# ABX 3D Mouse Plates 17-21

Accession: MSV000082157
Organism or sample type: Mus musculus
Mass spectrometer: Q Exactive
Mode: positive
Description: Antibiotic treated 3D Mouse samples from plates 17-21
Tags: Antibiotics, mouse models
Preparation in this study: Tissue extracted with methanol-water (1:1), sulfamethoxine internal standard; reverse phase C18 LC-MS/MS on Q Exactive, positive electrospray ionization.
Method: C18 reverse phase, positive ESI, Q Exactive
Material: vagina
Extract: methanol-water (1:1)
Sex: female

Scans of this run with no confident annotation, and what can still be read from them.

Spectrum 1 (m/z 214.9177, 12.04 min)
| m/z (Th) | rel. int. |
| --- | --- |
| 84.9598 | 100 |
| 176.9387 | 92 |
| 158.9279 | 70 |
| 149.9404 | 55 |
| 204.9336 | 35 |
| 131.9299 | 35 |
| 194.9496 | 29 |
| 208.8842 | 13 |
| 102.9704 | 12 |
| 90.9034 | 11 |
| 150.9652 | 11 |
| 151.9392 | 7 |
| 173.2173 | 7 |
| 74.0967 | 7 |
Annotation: Reads as inorganic or metal-containing ion. (p = 0.80)

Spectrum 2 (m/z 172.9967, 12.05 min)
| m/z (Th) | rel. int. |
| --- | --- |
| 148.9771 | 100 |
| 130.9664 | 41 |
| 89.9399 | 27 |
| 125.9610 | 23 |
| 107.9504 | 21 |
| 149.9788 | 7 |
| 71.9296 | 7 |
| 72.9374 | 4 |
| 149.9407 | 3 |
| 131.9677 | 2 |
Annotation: Reads as inorganic or metal-containing ion. (p = 0.80)

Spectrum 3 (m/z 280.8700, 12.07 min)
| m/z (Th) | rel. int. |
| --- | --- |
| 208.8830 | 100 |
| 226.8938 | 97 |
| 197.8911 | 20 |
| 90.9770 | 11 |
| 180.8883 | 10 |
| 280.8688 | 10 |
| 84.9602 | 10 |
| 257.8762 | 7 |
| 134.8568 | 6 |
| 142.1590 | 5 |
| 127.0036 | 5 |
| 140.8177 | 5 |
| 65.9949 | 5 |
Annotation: Reads as inorganic or metal-containing ion. (p = 0.80)

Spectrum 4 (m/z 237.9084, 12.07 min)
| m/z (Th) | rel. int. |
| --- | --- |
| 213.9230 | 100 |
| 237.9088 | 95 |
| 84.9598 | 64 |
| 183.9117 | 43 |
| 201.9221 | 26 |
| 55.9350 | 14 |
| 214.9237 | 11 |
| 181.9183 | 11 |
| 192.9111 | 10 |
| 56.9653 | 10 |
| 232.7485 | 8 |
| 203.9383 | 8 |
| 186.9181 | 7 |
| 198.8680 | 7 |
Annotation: Reads as inorganic or metal-containing ion. (p = 0.80)

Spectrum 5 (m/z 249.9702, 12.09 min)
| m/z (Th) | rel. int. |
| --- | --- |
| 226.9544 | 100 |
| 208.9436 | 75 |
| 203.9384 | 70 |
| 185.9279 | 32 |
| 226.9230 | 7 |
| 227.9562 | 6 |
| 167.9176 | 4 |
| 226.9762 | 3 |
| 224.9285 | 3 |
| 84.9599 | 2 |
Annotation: Reads as inorganic or metal-containing ion. (p = 0.80)

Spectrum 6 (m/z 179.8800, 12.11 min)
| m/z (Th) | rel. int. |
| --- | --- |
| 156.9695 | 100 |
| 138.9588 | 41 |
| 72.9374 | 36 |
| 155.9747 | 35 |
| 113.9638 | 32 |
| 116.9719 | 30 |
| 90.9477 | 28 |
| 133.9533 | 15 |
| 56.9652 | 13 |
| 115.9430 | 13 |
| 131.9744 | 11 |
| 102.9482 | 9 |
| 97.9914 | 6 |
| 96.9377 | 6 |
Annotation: Reads as inorganic or metal-containing ion. (p = 0.80)

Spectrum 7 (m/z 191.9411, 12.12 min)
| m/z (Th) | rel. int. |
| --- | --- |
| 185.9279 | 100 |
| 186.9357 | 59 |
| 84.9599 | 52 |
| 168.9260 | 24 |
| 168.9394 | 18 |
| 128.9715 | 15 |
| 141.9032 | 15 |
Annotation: Reads as inorganic or metal-containing ion. (p = 0.80)

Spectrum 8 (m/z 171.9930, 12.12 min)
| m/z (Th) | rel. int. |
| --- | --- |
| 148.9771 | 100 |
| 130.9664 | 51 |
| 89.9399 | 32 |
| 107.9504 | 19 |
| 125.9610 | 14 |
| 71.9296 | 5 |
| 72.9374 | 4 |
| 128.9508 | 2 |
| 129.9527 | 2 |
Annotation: Reads as inorganic or metal-containing ion. (p = 0.80)
